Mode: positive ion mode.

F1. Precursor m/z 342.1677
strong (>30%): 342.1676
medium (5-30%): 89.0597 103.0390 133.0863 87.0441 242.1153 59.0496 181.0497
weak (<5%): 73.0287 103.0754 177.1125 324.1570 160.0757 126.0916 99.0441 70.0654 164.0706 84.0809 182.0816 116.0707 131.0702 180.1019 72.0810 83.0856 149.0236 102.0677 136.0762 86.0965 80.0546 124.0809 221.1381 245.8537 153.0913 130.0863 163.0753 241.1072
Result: Losses from the precursor: H2O to 324.1570. Tentative composition C18H25NNaO4+. Another ion of the same compound would help confirm this. Observed at 171 s.

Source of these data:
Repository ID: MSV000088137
